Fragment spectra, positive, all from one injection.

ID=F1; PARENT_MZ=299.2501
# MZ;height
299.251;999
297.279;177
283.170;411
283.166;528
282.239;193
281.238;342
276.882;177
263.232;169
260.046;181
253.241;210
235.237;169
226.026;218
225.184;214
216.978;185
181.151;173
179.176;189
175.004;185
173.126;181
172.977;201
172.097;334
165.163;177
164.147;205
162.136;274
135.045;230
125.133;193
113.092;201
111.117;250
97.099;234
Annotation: No annotation. Retention time: 406 s.

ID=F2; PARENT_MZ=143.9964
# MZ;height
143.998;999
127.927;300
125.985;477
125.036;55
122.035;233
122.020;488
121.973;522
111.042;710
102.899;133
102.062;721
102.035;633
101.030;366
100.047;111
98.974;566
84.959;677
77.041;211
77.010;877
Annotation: Likely inorganic or metal-containing ion. A better scan would help confirm this. Confidence 0.72. Retention time: 248 s.

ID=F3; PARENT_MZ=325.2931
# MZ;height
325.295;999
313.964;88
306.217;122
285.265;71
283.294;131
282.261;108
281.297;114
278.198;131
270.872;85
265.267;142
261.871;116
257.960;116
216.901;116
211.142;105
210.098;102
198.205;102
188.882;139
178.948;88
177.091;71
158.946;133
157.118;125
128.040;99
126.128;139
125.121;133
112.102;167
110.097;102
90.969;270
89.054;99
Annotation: Unknown. Retention time: 559 s.

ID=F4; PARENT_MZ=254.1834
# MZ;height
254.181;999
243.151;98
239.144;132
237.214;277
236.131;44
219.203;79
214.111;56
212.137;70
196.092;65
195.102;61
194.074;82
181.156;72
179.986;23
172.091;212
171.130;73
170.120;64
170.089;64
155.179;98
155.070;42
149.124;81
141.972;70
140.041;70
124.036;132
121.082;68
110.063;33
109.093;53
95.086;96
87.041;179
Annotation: Neutral losses: C3H6 to 212.137. Retention time: 445 s.

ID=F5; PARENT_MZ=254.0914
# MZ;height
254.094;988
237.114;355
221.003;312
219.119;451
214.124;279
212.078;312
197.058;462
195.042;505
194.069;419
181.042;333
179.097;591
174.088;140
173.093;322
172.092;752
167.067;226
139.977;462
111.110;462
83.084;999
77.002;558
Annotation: Neutral losses: C2H4O2 to 194.069. Retention time: 484 s.

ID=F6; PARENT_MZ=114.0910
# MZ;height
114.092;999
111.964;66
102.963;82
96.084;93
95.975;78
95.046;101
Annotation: Ion formula probably C6H12NO+. Retention time: 226 s.

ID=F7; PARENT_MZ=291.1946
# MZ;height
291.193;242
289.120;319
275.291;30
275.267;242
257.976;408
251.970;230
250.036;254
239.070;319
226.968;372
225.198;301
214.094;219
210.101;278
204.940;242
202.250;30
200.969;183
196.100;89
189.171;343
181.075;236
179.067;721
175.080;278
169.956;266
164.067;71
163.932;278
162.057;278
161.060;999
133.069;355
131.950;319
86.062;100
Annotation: Likely Octinoxate, CCCCC(CC)COC(=O)C=Cc1ccc(OC)cc1 or a close isomer (C18H26O3, [M+H]+). Some main peaks are unassigned, so the spectrum may be mixed. Retention time: 221 s.

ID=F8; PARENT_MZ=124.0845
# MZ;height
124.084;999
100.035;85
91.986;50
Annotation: Ion formula probably C4H11N3Na+. A better scan would help confirm this. Retention time: 380 s.

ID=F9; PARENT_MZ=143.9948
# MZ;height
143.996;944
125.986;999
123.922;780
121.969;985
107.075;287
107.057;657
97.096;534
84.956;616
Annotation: Likely inorganic or metal-containing ion. A better scan would help confirm this. Confidence 0.63. Retention time: 356 s.

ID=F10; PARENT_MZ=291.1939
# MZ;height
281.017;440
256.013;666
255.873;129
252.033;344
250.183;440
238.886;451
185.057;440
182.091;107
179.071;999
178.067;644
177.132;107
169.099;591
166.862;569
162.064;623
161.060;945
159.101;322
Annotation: Ion formula probably C18H27O3+. A better scan would help confirm this. Some main peaks are unassigned, so the spectrum may be mixed. Retention time: 258 s.

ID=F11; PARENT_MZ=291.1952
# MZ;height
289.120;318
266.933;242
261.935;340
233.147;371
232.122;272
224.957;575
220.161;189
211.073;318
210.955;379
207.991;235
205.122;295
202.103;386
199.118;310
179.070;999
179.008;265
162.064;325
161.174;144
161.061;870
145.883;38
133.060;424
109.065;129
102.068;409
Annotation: [M+H]+ of C18H26O3; a weak lead is Octinoxate, CCCCC(CC)COC(=O)C=Cc1ccc(OC)cc1 or something close to it. Some main peaks are unassigned, so the spectrum may be mixed. Retention time: 210 s.

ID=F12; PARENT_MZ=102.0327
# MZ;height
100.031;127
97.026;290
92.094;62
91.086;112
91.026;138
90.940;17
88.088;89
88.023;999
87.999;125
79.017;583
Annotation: No annotation. Retention time: 240 s.

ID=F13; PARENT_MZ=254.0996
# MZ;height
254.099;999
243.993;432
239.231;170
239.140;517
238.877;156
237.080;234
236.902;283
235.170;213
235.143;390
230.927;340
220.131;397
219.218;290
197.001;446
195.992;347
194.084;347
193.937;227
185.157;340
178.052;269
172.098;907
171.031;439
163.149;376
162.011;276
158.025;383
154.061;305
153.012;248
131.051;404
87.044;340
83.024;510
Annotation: Ion formula probably C10H17NNaO5+. This ion alone may not settle the call. Some main peaks are unassigned, so the spectrum may be mixed. Retention time: 218 s.

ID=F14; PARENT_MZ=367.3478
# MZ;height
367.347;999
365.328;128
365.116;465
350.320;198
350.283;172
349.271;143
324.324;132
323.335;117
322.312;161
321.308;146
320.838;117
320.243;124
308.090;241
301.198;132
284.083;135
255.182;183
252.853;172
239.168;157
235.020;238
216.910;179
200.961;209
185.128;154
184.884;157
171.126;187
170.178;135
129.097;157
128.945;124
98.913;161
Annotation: Neutral losses: NH3 to 350.320, C2H6O to 321.308. Retention time: 532 s.

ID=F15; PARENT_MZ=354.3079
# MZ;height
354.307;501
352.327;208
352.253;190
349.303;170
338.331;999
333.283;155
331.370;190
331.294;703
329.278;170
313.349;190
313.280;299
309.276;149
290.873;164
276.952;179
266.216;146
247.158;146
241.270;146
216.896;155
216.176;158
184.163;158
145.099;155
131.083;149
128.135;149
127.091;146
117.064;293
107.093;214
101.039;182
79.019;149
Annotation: No confident match or formula. Retention time: 437 s.

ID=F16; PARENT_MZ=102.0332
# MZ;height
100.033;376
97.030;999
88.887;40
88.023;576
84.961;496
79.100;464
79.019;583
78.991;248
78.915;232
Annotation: Unassigned. Retention time: 203 s.

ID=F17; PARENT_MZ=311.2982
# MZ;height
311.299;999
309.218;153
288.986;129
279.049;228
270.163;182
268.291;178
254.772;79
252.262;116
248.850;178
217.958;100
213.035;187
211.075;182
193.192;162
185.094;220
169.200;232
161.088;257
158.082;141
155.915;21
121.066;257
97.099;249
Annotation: Neutral losses: HNCO to 268.291. Retention time: 367 s.

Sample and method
Source: Homo sapiens
Acquired on: maXis
Preparation in this study: Skin swabs extracted; C18 reversed-phase LC-MS/MS, positive mode, maXis qTOF.
Run details: method: C18 reversed-phase, positive mode, maXis; material: skin swab
Study: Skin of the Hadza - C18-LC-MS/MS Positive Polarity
Tags: food, honey, plants, environment
